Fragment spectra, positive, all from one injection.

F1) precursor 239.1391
81.070: 2%, 105.034: 1%, 109.065: 2%, 111.080: 1%, 115.039: 2%, 125.023: 4% [C6H5O3+ (C6H14N2 lost)], 125.060: 3%, 137.060: 5% [C8H9O2+ (C4H10N2O lost)], 139.039: 3%, 139.075: 3%, 142.050: 4% [C6H8NO3+ (C6H11N lost)], 153.091: 11% [C9H13O2+ (C3H6N2O lost)], 156.102: 1%, 171.101: 1%, 180.102: 3%, 181.086: 6% [C10H13O3+ (C2H6N2 lost)], 197.081: 16%, 198.087: 4%, 198.112: 100% [C10H16NO3+ (C2H3N lost)], 199.116: 5%
ID: Ion formula probably C12H19N2O3+. tR 6.0 min.

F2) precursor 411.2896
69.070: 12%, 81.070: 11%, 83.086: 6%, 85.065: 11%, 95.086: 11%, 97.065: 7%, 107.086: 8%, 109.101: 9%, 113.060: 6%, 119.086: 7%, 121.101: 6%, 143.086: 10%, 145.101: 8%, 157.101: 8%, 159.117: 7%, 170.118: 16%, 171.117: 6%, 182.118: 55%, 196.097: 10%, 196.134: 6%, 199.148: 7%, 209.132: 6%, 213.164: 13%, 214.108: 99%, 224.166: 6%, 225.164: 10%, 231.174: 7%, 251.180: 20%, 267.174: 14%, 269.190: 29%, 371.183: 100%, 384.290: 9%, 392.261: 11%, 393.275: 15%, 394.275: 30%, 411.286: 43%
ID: Ion formula C27H39O3+; adduct and structure open. A better scan would help confirm this. Some main peaks are unassigned, so the spectrum may be mixed. tR 6.0 min.

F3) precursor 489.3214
67.054: 7% [C5H7+], 69.070: 8% [C5H9+], 74.097: 17%, 81.070: 10% [C6H9+], 95.049: 11% [C6H7O+], 95.086: 9% [C7H11+], 97.065: 6% [C6H9O+], 107.086: 9% [C8H11+], 109.101: 8% [C8H13+], 111.081: 8% [C7H11O+], 119.086: 10% [C9H11+], 121.101: 6% [C9H13+], 123.117: 7% [C9H15+], 125.096: 7% [C8H13O+], 133.101: 8% [C10H13+], 137.060: 15% [C8H9O2+], 145.101: 6% [C11H13+], 147.117: 6% [C11H15+], 149.096: 7% [C10H13O+], 157.101: 12% [C12H13+], 171.117: 8% [C13H15+], 225.110: 9%, 236.156: 11% [C18H20+•], 251.180: 30% [C19H23+], 269.190: 100% [C19H25O+], 270.193: 9%, 287.201: 26% [C19H27O2+], 336.004: 15%, 392.067: 75%, 393.069: 9%, 411.290: 45% [C27H39O3+ (C2H6O3 lost)], 429.300: 9% [C27H41O4+ (C2H4O2 lost)], 448.130: 57%, 449.132: 7%, 471.314: 13%, 489.320: 95% [precursor]
ID: Ion C29H45O6+, likely [M+H]+ of C29H44O6; structure open. Likely class: Steroids and steroid derivatives. tR 6.0 min.
Candidates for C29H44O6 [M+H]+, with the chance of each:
  0.12 CC(=O)OC1CC(C)COC12OC1CC3C4CC(=O)C5CC(O)CCC5(C)C4CCC3(C)C1C2C
  0.88 none of these

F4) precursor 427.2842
67.054: 11% [C5H7+], 69.070: 26% [C5H9+], 81.070: 14% [C6H9+], 85.065: 35% [C5H9O+], 95.086: 18% [C7H11+], 97.065: 16% [C6H9O+], 107.086: 18% [C8H11+], 109.101: 14% [C8H13+], 113.060: 15% [C6H9O2+], 119.086: 14% [C9H11+], 121.065: 16% [C8H9O+], 143.086: 27% [C11H11+], 145.101: 14% [C11H13+], 157.101: 11% [C12H13+], 161.133: 13% [C12H17+], 171.117: 18% [C13H15+], 179.107: 12% [C11H15O2+], 191.107: 12% [C12H15O2+], 199.149: 11% [C15H19+], 211.148: 11% [C16H19+], 214.108: 86%, 229.159: 23% [C16H21O+ (C11H18O3 lost)], 249.164: 13% [C19H21+ (C8H18O4 lost)], 267.175: 30% [C19H23O+ (C8H16O3 lost)], 269.190: 20% [C19H25O+ (C8H14O3 lost)], 283.169: 26% [C19H23O2+ (C8H16O2 lost)], 284.173: 13%, 285.185: 100% [C19H25O2+ (C8H14O2 lost)], 286.189: 13%, 313.217: 25% [C21H29O2+ (C6H10O2 lost)], 356.222: 12%, 367.263: 12% [C25H35O2+ (C2H4O2 lost)], 391.263: 16% [C27H35O2+ (2 H2O lost)], 409.273: 89% [C27H37O3+ (H2O lost)], 410.273: 30%, 427.285: 99% [precursor]
ID: Ion formula C27H39O4+; adduct and structure open. A better scan would help confirm this. tR 6.1 min.

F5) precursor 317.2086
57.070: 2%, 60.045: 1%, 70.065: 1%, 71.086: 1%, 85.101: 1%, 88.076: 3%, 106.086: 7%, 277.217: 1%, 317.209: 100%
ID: Low-mass fragments fit 106.086 C4H12NO2+, 88.076 C4H10NO+, 85.101 C6H13+, 71.086 C5H11+, 70.065 C4H8N+, 60.045 C2H6NO+, 57.070 C4H9+. No formula scored well. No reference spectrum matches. tR 6.1 min.

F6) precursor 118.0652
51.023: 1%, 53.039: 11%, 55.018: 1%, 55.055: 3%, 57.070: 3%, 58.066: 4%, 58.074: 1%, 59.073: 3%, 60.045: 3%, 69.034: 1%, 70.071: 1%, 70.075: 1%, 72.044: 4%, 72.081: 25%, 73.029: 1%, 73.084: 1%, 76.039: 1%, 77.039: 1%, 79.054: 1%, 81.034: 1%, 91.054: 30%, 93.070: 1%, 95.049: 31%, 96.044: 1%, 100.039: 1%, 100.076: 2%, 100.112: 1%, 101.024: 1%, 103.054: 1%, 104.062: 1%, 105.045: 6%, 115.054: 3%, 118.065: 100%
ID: Ion formula probably C8H8N+. tR 6.1 min.

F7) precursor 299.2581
55.055: 20% [C4H7+], 57.070: 73% [C4H9+], 67.054: 41% [C5H7+], 69.070: 61% [C5H9+], 71.086: 85% [C5H11+], 72.045: 16%, 81.070: 89% [C6H9+], 83.086: 63% [C6H11+], 85.101: 29% [C6H13+], 93.070: 16% [C7H9+], 95.086: 86% [C7H11+], 97.101: 64% [C7H13+], 107.086: 24% [C8H11+ (C10H24O3 lost)], 109.101: 49% [C8H13+ (C10H22O3 lost)], 111.117: 29% [C8H15+ (C10H20O3 lost)], 119.086: 17% [C9H11+ (C9H24O3 lost)], 121.101: 19% [C9H13+ (C9H22O3 lost)], 123.117: 33% [C9H15+ (C9H20O3 lost)], 133.101: 20% [C10H13+ (C8H22O3 lost)], 135.117: 14% [C10H15+ (C8H20O3 lost)], 137.133: 21% [C10H17+ (C8H18O3 lost)], 141.128: 43% [C9H17O+ (C9H18O2 lost)], 147.117: 16% [C11H15+ (C7H20O3 lost)], 155.143: 45% [C10H19O+ (C8H16O2 lost)], 161.132: 14% [C12H17+ (C6H18O3 lost)], 175.148: 11%, 244.264: 10%, 245.227: 34% [C18H29+ (3 H2O lost)], 252.269: 19%, 253.253: 14% [C17H33O+ (CH2O2 lost)], 259.060: 12%, 259.206: 14%, 263.237: 30% [C18H31O+ (2 H2O lost)], 281.247: 17% [C18H33O2+ (H2O lost)], 282.279: 100%, 299.258: 29% [precursor]
ID: Ion C18H35O3+, likely [M+H]+ of C18H34O3; structure open. Likely class: Fatty Acyls. tR 6.2 min.
Candidates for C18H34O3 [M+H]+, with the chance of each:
  0.46 9-Oxooctadecanoic acid, CCCCCCCCCC(=O)CCCCCCCC(=O)O
  0.05 10-Oxooctadecanoic acid, CCCCCCCCC(=O)CCCCCCCCC(=O)O
  0.04 FA 18:1+1O, CCCCCCCCC1OC1CCCCCCCC(=O)O
  0.45 none of these

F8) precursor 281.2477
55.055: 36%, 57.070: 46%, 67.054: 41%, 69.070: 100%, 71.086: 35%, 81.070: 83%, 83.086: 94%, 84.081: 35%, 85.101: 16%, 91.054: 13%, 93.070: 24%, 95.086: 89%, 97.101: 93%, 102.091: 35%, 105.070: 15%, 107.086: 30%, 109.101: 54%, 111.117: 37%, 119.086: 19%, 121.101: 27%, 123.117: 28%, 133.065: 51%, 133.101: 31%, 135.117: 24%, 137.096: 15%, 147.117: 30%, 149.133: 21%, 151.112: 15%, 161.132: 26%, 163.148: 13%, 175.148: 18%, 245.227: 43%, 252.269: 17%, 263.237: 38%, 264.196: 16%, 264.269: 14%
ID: Losses from the precursor: H2O to 263.237, 2 H2O to 245.227. Low-mass fragments fit 163.148 C12H19+, 151.112 C10H15O+, 149.133 C11H17+, 137.096 C9H13O+, 135.117 C10H15+, 123.117 C9H15+, 121.101 C9H13+, 111.117 C8H15+, 109.101 C8H13+, 107.086 C8H11+, 97.101 C7H13+, 95.086 C7H11+, 93.070 C7H9+, 85.101 C6H13+, 83.086 C6H11+, 81.070 C6H9+, 71.086 C5H11+, 69.070 C5H9+, 67.054 C5H7+, 57.070 C4H9+, 55.055 C4H7+. No formula scored well. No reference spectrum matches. tR 6.2 min.

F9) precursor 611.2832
138.053: 2% [C5H9NNaO2+], 237.121: 3% [C10H18N2NaO3+], 295.105: 4% [C15H16N2NaO3+], 317.209: 2% [C18H30NaO3+], 318.109: 1%, 334.173: 7% [C15H25N3NaO4+], 335.176: 1%, 348.168: 2% [C19H23N3NaO2+], 394.174: 8% [C20H25N3NaO4+], 395.177: 1%, 415.163: 4%, 416.167: 1%, 463.231: 1% [C24H32N4NaO4+ (C9H8O2 lost)], 468.225: 4% [C27H31N3NaO3+ (C6H9NO3 lost)], 469.229: 1%, 486.236: 1% [C27H33N3NaO4+ (C6H7NO2 lost)], 491.227: 13% [C25H32N4NaO5+ (C8H8O lost)], 492.230: 2%, 514.231: 4% [C28H33N3NaO5+ (C5H7NO lost)], 515.236: 1%, 567.292: 1%, 583.289: 7% [C32H40N4NaO5+ (CO lost)], 584.293: 1%, 611.283: 100% [precursor]
ID: Ion formula probably C33H40N4NaO6+. tR 6.2 min.
Candidates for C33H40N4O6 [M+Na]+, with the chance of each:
  0.13 CC(C)C1NC(=O)C2CCCN2C(=O)C(Cc2ccccc2)NC(=O)C(Cc2ccccc2)OC(=O)C2CCCN2C1=O (in silico)
  0.87 none of these

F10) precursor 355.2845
55.055: 24% [C4H7+], 57.034: 13% [C3H5O+], 57.070: 18% [C4H9+], 67.054: 52% [C5H7+], 69.070: 46% [C5H9+], 71.086: 13% [C5H11+], 79.054: 13% [C6H7+], 81.070: 100% [C6H9+], 83.086: 43% [C6H11+], 93.070: 25% [C7H9+], 95.086: 84% [C7H11+], 97.065: 12% [C6H9O+], 97.101: 35% [C7H13+], 105.070: 15% [C8H9+], 107.086: 28% [C8H11+], 109.101: 54% [C8H13+], 111.117: 12% [C8H15+], 119.086: 18% [C9H11+], 121.101: 33% [C9H13+], 123.117: 39% [C9H15+], 133.101: 25% [C10H13+], 135.117: 23% [C10H15+], 137.133: 18% [C10H17+], 147.117: 23% [C11H15+], 149.133: 22% [C11H17+], 151.148: 11% [C11H19+], 161.133: 29% [C12H17+ (C9H22O4 lost)], 163.148: 24% [C12H19+ (C9H20O4 lost)], 165.164: 11% [C12H21+ (C9H18O4 lost)], 175.148: 17% [C13H19+ (C8H20O4 lost)], 189.164: 11% [C14H21+ (C7H18O4 lost)], 214.108: 42%, 245.227: 63% [C18H29+ (C3H10O4 lost)], 263.237: 74% [C18H31O+ (C3H8O3 lost)], 337.274: 50% [C21H37O3+ (H2O lost)], 355.285: 32% [precursor]
ID: Ion C21H39O4+, likely [M+H]+ of C21H38O4; structure open. tR 6.2 min.

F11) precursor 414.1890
58.065: 2%, 81.070: 2%, 95.086: 2%, 107.086: 2%, 109.101: 2%, 119.086: 100% [C9H11+], 121.101: 2%, 133.065: 7% [C9H9O+], 135.081: 2%, 137.060: 2%, 145.102: 2%, 147.117: 2%, 157.101: 3%, 159.117: 3%, 161.133: 2%, 167.079: 2%, 178.084: 38% [C8H13NNaO2+], 179.088: 2%, 182.118: 3%, 183.120: 2%, 200.092: 2%, 205.084: 44% [C10H14NaO3+], 206.087: 3%, 214.107: 5% [C10H16NO4+], 215.111: 2%, 219.111: 2%, 246.110: 2%, 253.195: 10% [C19H25+ (C2H4NNaO6 lost)], 254.198: 2%, 271.206: 13% [C19H27O+ (C2H2NNaO5 lost)], 272.209: 3%, 354.167: 4%, 372.178: 65% [C19H27NNaO5+ (C2H2O lost)], 373.182: 8%, 395.287: 2%, 414.189: 62% [precursor]
ID: Ion formula probably C21H29NNaO6+. tR 6.2 min.

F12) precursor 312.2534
55.055: 13% [C4H7+], 57.070: 28% [C4H9+], 67.054: 57% [C5H7+], 69.070: 21% [C5H9+], 71.086: 37% [C5H11+], 79.054: 16% [C6H7+], 81.070: 72% [C6H9+], 83.086: 22% [C6H11+], 85.101: 15% [C6H13+], 86.060: 14%, 91.054: 13% [C7H7+], 93.070: 42% [C7H9+], 95.086: 46% [C7H11+], 97.101: 17% [C7H13+], 99.081: 17% [C6H11O+], 105.070: 14% [C8H9+], 107.086: 26% [C8H11+], 109.101: 25% [C8H13+], 119.086: 15% [C9H11+ (C9H23NO3 lost)], 121.101: 22% [C9H13+ (C9H21NO3 lost)], 123.117: 52% [C9H15+ (C9H19NO3 lost)], 133.101: 19% [C10H13+ (C8H21NO3 lost)], 135.081: 10% [C9H11O+ (C9H23NO2 lost)], 135.117: 14% [C10H15+ (C8H19NO3 lost)], 147.117: 21% [C11H15+ (C7H19NO3 lost)], 149.133: 16% [C11H17+ (C7H17NO3 lost)], 163.148: 15% [C12H19+ (C6H15NO3 lost)], 171.117: 12% [C13H15+ (C5H19NO3 lost)], 207.138: 14%, 217.195: 17% [C16H25+ (C2H9NO3 lost)], 259.206: 12% [C18H27O+ (2 H2O + NH3 lost)], 275.201: 13%, 277.216: 51% [C18H29O2+ (H2O + NH3 lost)], 293.211: 100%, 294.215: 45%, 294.279: 22%
ID: Ion C18H34NO3+, likely [M+NH4]+ of C18H30O3; structure open. tR 6.3 min.

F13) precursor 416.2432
58.065: 14% [C3H8N+], 81.070: 10% [C6H9+], 85.065: 10% [C5H9O+], 95.086: 8% [C7H11+], 105.070: 9% [C8H9+], 107.086: 8% [C8H11+], 109.101: 8% [C8H13+], 119.086: 100% [C9H11+], 120.089: 20%, 121.065: 8% [C8H9O+], 121.101: 8% [C9H13+], 126.055: 13% [C6H8NO2+], 133.065: 24% [C9H9O+], 143.086: 8% [C11H11+], 145.101: 8% [C11H13+], 147.117: 10% [C11H15+], 156.102: 19% [C8H14NO2+], 157.101: 16% [C12H13+], 159.117: 47% [C12H15+], 161.133: 11% [C12H17+], 168.102: 16% [C9H14NO2+], 171.117: 8% [C13H15+], 173.133: 11% [C13H17+], 182.081: 12% [C9H12NO3+], 187.148: 8% [C14H19+], 199.148: 16% [C15H19+], 200.092: 63% [C9H14NO4+], 217.159: 15% [C15H21O+ (C9H13NO4 lost)], 253.195: 21% [C19H25+ (C5H9NO5 lost)], 271.206: 35% [C19H27O+ (C5H7NO4 lost)], 272.209: 11%, 326.212: 9% [C21H28NO2+ (C3H6O3 lost)], 344.222: 9% [C21H30NO3+ (C3H4O2 lost)], 380.261: 12%, 398.271: 59%, 399.276: 10%
ID: Ion C24H34NO5+, likely [M+H]+ of C24H33NO5; structure open. tR 6.3 min.

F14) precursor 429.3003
81.070: 4% [C6H9+], 85.065: 8% [C5H9O+], 95.086: 5% [C7H11+], 97.065: 62% [C6H9O+], 107.086: 5% [C8H11+], 109.065: 25% [C7H9O+], 109.101: 4% [C8H13+], 113.060: 7% [C6H9O2+], 119.086: 10% [C9H11+], 121.101: 4% [C9H13+], 145.101: 7% [C11H13+], 159.117: 4% [C12H15+], 161.133: 13% [C12H17+], 163.148: 4% [C12H19+], 170.118: 18%, 173.133: 22% [C13H17+], 182.118: 15%, 196.097: 6%, 213.164: 9% [C16H21+], 214.108: 65%, 231.175: 4% [C16H23O+ (C11H18O3 lost)], 251.180: 7% [C19H23+ (C8H18O4 lost)], 269.190: 50% [C19H25O+ (C8H16O3 lost)], 270.194: 6%, 315.232: 5% [C21H31O2+ (C6H10O2 lost)], 340.227: 6%, 353.248: 28% [C24H33O2+ (C3H8O2 lost)], 354.251: 5%, 358.238: 7%, 368.265: 5%, 381.278: 4% [C26H37O2+ (CH4O2 lost)], 393.279: 11% [C27H37O2+ (2 H2O lost)], 394.275: 12%, 411.289: 25% [C27H39O3+ (H2O lost)], 412.285: 52%, 429.300: 100% [precursor]
ID: Ion C27H41O4+, likely [M+H]+ of C27H40O4; structure open. Likely class: Steroids and steroid derivatives. tR 6.3 min.
Candidates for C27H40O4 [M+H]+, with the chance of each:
  0.06 CC1C2C(CC3C4CCC5=CC(=O)CCC5(C)C4CCC32C)OC12CCC(C)(CO)O2 (in silico)
  0.04 CC1C2C(CC3C4CC=C5CC(=O)CCC5(C)C4CCC32C)OC12CCC(C)(O)CO2
  0.04 CC(CCC1OC2CC3C4CCC5=CC(=O)CCC5(C)C4CCC3(C)C2C1C)C(=O)O
  0.86 none of these

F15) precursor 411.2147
69.070: 2%, 81.070: 2% [C6H9+], 83.010: 6% [C2H4NaO2+], 85.065: 1%, 95.086: 3% [C7H11+], 105.070: 8% [C8H9+], 107.085: 2%, 109.101: 2% [C8H13+], 119.086: 3% [C9H11+], 133.101: 2%, 143.086: 2%, 145.101: 2%, 147.117: 9% [C11H15+], 157.101: 1%, 163.037: 19% [C7H8NaO3+], 170.118: 4%, 182.118: 11%, 189.164: 2%, 196.097: 2%, 199.148: 2%, 213.164: 3% [C16H21+ (C7H11NaO5 lost)], 214.107: 22%, 215.180: 1%, 223.148: 1%, 225.164: 2%, 231.174: 2%, 251.179: 1%, 269.190: 5% [C19H25O+ (C4H7NaO4 lost)], 271.167: 52% [C16H24NaO2+ (C7H8O3 lost)], 272.170: 6%, 350.255: 1%, 351.193: 7% [C21H28NaO3+ (C2H4O2 lost)], 392.258: 2%, 393.268: 1%, 394.274: 5%, 411.214: 100% [precursor]
ID: Ion C23H32NaO5+, likely [M+Na]+ of C23H32O5; structure open. tR 6.3 min.
Candidates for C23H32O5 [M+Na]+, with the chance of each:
  0.11 Tricycloalternarene b, CC(=O)OCC(C)=CCCC(C)C1=CCC2(C)OC3=C(CC12)C(=O)C(O)CC3
  0.89 none of these

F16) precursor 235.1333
57.070: 4% [C4H9+ (C10H10O3 lost)], 95.086: 6% [C7H11+ (C7H8O3 lost)], 105.070: 9% [C8H9+ (C6H10O3 lost)], 119.086: 9% [C9H11+ (C5H8O3 lost)], 123.081: 4% [C8H11O+ (C6H8O2 lost)], 131.086: 6% [C10H11+ (C4H8O3 lost)], 133.101: 7% [C10H13+ (C4H6O3 lost)], 139.039: 8% [C7H7O3+ (C7H12 lost)], 142.078: 5% [C11H10+•], 144.094: 5%, 147.080: 5% [C10H11O+ (C4H8O2 lost)], 147.117: 10% [C11H15+ (C3H4O3 lost)], 157.101: 13% [C12H13+ (C2H6O3 lost)], 159.117: 17% [C12H15+ (C2H4O3 lost)], 161.096: 16% [C11H13O+ (C3H6O2 lost)], 161.133: 11% [C12H17+ (C2H2O3 lost)], 174.068: 5% [C11H10O2+•], 175.076: 18% [C11H11O2+ (C3H8O lost)], 175.112: 17% [C12H15O+ (C2H4O2 lost)], 176.120: 6% [C12H16O+•], 179.107: 10% [C11H15O2+ (C3H4O lost)], 185.060: 9%, 185.096: 11% [C13H13O+ (CH6O2 lost)], 189.091: 19% [C12H13O2+ (C2H6O lost)], 189.128: 12% [C13H17O+ (CH2O2 lost)], 191.070: 12% [C11H11O3+ (C3H8 lost)], 191.143: 7% [C13H19O+ (CO2 lost)], 193.122: 8% [C12H17O2+ (C2H2O lost)], 195.065: 21%, 195.138: 6%, 203.107: 10% [C13H15O2+ (CH4O lost)], 207.138: 5% [C13H19O2+ (CO lost)], 217.086: 51%, 217.122: 4% [C14H17O2+ (H2O lost)], 218.090: 5%, 235.133: 100% [precursor]
ID: Ion formula C14H19O3+; adduct and structure open. Likely class: Pyrans. tR 6.3 min.
Candidates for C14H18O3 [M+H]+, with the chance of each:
  0.11 Phomenin B, CC=C(C)C=C(C)c1cc(OC)c(C)c(=O)o1
  0.07 CC=C(C)C=C(C)c1oc(=O)cc(OC)c1C
  0.82 none of these

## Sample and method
Source: Alternaria
Mass spectrometer: Q Exactive
Preparation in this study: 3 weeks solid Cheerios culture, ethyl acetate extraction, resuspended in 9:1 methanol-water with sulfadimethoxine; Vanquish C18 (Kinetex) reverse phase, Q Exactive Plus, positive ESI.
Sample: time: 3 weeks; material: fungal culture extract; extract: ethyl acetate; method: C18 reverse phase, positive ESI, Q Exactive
Study: Chemical and Genetic Fungal Diversity
